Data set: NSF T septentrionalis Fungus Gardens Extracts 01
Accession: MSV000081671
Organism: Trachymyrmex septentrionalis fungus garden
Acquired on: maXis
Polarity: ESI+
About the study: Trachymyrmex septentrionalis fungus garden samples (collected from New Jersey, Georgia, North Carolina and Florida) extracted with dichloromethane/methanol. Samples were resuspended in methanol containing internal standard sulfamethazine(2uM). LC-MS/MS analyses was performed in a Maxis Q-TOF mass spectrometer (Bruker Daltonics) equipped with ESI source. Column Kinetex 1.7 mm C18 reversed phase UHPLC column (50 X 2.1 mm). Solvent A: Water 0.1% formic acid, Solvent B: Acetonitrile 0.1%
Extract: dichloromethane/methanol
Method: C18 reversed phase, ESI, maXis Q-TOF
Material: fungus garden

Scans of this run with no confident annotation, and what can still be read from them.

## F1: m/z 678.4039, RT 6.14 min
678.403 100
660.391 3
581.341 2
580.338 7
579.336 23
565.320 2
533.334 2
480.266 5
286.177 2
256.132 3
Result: Tentative composition C32H57N5NaO9+. (p = 0.61)

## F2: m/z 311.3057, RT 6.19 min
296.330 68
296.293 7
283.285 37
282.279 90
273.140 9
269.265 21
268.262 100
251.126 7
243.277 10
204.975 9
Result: Ion formula C19H39N2O+; adduct and structure open. This ion alone may not settle the call.

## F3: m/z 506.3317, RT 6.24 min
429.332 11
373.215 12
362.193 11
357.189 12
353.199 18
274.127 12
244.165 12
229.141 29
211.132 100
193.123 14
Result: Peaks explained: 274.127 C12H20NO6+, 211.132 C12H19O3+, 193.123 C12H17O2+. Tentative composition C25H48NO9+. (p = 0.79)

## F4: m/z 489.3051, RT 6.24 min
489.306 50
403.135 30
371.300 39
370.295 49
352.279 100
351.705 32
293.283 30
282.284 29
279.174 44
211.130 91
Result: Tentative composition C25H45O9+. This ion alone may not settle the call. Much of the strong signal is not assigned to this ion.

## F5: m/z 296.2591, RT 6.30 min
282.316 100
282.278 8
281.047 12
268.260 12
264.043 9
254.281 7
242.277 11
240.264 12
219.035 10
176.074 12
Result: Tentative composition C18H34NO2+. This scan alone may not settle the call. Much of the strong signal is not assigned to this ion.

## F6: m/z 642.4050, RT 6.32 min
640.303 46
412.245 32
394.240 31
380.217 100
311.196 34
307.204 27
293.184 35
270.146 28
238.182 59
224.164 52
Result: Tentative composition C31H56N5O9+. This scan alone may not settle the call. (p = 0.71).
Possible structures for C31H55N5O9 [M+H]+ (probability): 0.23 Stephensiolide D, CCCCCCCCCC(=O)NC1C(=O)NC(CO)C(=O)NC(CO)C(=O)NC(C(C)C)C(=O)NC(C(C)CC)C(=O)OC1C | 0.77 other

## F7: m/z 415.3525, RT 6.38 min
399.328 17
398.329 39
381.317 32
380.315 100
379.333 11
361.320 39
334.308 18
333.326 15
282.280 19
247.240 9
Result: Losses from the precursor: H2O + NH3 to 380.315, 3 H2O to 361.320. Assigned ions: 380.315 C23H42NO3+, 379.333 C23H43N2O2+, 361.320 C23H41N2O+, 333.326 C22H41N2+. [M+H]+ of C23H46N2O4; a weak lead is 3-hydroxyoctadecanoyl ornithine, CCCCCCCCCCCCCCCC(O)CC(=O)NC(CCCN)C(=O)O or something close to it. (p = 0.63).
Possible structures for C23H46N2O4 [M+H]+ (probability): 0.30 3-hydroxyoctadecanoyl ornithine, CCCCCCCCCCCCCCCC(O)CC(=O)NC(CCCN)C(=O)O | 0.70 other

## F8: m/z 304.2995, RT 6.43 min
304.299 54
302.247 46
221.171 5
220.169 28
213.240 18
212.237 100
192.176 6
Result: [M]+ of C21H38N; probably Benzododecinium, CCCCCCCCCCCC[N+](C)(C)Cc1ccccc1 or a near isomer. Likely class: Benzene and substituted derivatives. (p = 0.71).
Possible structures for C21H38N [M]+ (probability): 0.71 Benzododecinium, CCCCCCCCCCCC[N+](C)(C)Cc1ccccc1 | 0.29 other

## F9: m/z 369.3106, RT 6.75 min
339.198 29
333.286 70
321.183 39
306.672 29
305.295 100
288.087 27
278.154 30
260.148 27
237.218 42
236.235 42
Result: Losses from the precursor: CH2O2 + H2O to 305.295. Tentative composition C21H41N2O3+. Much of the strong signal is not assigned to this ion.

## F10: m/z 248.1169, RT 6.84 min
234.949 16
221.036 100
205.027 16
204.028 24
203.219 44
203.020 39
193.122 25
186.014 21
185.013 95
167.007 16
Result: Tentative composition C10H19ClN3O2+. This scan alone may not settle the call. Much of the strong signal is not assigned to this ion.

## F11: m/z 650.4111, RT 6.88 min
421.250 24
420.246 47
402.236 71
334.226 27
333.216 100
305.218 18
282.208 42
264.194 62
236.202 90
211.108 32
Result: Fragments: 333.216 C19H29N2O3+, 211.108 C10H15N2O3+. Ion C33H56N5O8+, likely [M+H]+ of C33H55N5O8; structure open. Likely class: Peptidomimetics. (p = 0.84)

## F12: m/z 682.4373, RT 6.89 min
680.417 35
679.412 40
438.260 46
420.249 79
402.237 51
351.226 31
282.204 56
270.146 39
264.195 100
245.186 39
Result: Ion C34H60N5O9+, likely [M+H]+ of C34H59N5O9; structure open. Likely class: Peptidomimetics. This scan alone may not settle the call. (p = 0.93)

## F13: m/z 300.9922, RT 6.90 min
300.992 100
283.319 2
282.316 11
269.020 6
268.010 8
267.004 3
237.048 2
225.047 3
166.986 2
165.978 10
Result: Losses from the precursor: H2S to 267.004. Fragments: 269.020 C14H9N2S2+, 237.048 C14H9N2S+, 225.047 C13H9N2S+, 165.978 C7H4NS2+. Ion C14H9N2S3+, likely [M+H]+ of C14H8N2S3; structure open.

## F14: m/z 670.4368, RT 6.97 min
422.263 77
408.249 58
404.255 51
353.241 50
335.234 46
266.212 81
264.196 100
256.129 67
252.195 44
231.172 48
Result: Tentative composition C33H60N5O9+. This scan alone may not settle the call. (p = 0.72).
Possible structures for C33H59N5O9 [M+H]+ (probability): 0.24 Stephensiolide I, CCCCCCCCCCCC(=O)NC1C(=O)NC(CO)C(=O)NC(CO)C(=O)NC(C(C)C)C(=O)NC(C(C)CC)C(=O)OC1C | 0.76 other

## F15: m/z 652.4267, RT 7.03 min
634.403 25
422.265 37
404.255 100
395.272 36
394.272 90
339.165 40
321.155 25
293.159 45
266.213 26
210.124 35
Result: Tentative composition C33H58N5O8+. This ion alone may not settle the call. (p = 0.56)

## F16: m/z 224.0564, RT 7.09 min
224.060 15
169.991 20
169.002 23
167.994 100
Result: Losses from the precursor: C4H8 to 167.994. Ion C11H14NS2+, likely [M+H]+ of C11H13NS2; structure open. Likely class: Benzothiazoles. This scan alone may not settle the call. (p = 0.89).
Possible structures for C11H13NS2 [M+H]+ (probability): 0.17 2-tert-butylsulfanyl-1,3-benzothiazole, CC(C)(C)Sc1nc2ccccc2s1 | 0.05 Butylcaptax, CCCCSc1nc2ccccc2s1 | 0.03 2-butan-2-ylsulfanyl-1,3-benzothiazole, CCC(C)Sc1nc2ccccc2s1 | 0.75 other

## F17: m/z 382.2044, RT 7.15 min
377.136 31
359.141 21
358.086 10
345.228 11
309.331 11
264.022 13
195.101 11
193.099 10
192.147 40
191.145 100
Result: Tentative composition C20H32NO4S+. This scan alone may not settle the call.

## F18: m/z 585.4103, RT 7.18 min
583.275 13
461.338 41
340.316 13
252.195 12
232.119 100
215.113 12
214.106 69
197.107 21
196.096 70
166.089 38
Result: Peaks explained: 252.195 C15H26NO2+, 214.106 C10H16NO4+, 197.107 C13H13N2+, 196.096 C10H14NO3+. Tentative composition C31H57N2O8+. (p = 0.79).
Possible structures for C31H56N2O8 [M+H]+ (probability): 0.13 N-Butylglucosamine ester derivative A, CCCCCCCCC=CCCCCCC(=O)NC(C(=O)OC1OC(CO)C(O)C(O)C1NC(=O)CCC)C(C)C | 0.08 CCCCCCCC=CCCCCCCC(=O)NC(C(=O)OC1OC(CO)C(O)C(O)C1NC(=O)CCC)C(C)C | 0.07 CCCCCCC=CCCCCCCCC(=O)NC(C(=O)OC1OC(CO)C(O)C(O)C1NC(=O)CCC)C(C)C | 0.72 other

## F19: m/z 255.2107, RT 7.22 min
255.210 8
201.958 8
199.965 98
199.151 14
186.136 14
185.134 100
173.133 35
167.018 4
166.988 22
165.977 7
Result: Tentative composition C19H27+. Possibly formed in the source. Much of the strong signal is not assigned to this ion.

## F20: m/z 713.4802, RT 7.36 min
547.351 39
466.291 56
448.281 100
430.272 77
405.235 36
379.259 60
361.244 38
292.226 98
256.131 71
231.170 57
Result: Fragments: 466.291 C24H40N3O6+, 448.281 C24H38N3O5+, 292.226 C18H30NO2+, 231.170 C11H23N2O3+. Ion C35H65N6O9+, likely [M+NH4]+ of C35H61N5O9; structure open. (p = 0.79).
Possible structures for C35H61N5O9 [M+NH4]+ (probability): 0.32 Stephensiolide J, CCCCCCCCC=CCCCC(=O)NC1C(=O)NC(CO)C(=O)NC(CO)C(=O)NC(C(C)C)C(=O)NC(C(C)CC)C(=O)OC1C | 0.68 other

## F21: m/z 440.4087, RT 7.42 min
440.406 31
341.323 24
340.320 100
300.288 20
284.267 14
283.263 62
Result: Tentative composition C27H54NO3+. This scan alone may not settle the call. (p = 0.88)

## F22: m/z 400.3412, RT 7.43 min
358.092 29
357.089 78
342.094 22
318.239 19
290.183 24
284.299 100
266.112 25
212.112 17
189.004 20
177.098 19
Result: Tentative composition C23H46NO4+. Much of the strong signal is not assigned to this ion.

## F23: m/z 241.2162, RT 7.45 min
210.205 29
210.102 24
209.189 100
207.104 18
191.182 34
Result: Losses from the precursor: CH4O to 209.189. Ion formula C15H29O2+; adduct and structure open.

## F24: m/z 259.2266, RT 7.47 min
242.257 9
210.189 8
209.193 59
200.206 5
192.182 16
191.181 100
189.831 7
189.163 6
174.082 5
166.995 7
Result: Ion formula C15H31O3+; adduct and structure open. This scan alone may not settle the call. Much of the strong signal is not assigned to this ion.

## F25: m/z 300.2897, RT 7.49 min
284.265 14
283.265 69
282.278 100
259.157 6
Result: Ion formula C18H38NO2+; adduct and structure open. This scan alone may not settle the call. (p = 0.98)

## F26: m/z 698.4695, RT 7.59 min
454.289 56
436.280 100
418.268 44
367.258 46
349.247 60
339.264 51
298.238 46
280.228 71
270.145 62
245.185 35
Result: Assigned ions: 454.289 C23H40N3O6+, 436.280 C23H38N3O5+, 367.258 C20H35N2O4+, 339.264 C19H35N2O3+, 280.228 C17H30NO2+, 270.145 C12H20N3O4+. Tentative composition C35H64N5O9+. (p = 0.54)

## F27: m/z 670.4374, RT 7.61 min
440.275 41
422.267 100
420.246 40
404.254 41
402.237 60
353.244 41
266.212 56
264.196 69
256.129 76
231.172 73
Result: Fragments: 440.275 C22H38N3O6+, 404.254 C22H34N3O4+, 353.244 C19H33N2O4+, 266.212 C16H28NO2+, 264.196 C16H26NO2+, 256.129 C11H18N3O4+. Tentative composition C33H60N5O9+. (p = 0.57).
Possible structures for C33H59N5O9 [M+H]+ (probability): 0.29 Stephensiolide I, CCCCCCCCCCCC(=O)NC1C(=O)NC(CO)C(=O)NC(CO)C(=O)NC(C(C)C)C(=O)NC(C(C)CC)C(=O)OC1C | 0.71 other

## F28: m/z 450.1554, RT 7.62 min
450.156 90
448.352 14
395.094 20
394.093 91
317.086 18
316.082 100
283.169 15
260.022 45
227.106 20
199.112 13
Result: Losses from the precursor: C4H8 to 394.093. Fragment formulas: 394.093 C22H20NO2S2+, 316.082 C17H18NOS2+, 227.106 C15H15O2+. Tentative composition C26H28NO2S2+. (p = 0.71)

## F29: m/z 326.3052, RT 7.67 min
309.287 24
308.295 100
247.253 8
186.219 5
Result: Losses from the precursor: H2O to 308.295. Ion formula C20H40NO2+; adduct and structure open. This scan alone may not settle the call. (p = 0.98)

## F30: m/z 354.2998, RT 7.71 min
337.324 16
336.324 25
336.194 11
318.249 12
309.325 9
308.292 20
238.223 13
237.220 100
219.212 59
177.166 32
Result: Ion formula C21H40NO3+; adduct and structure open.
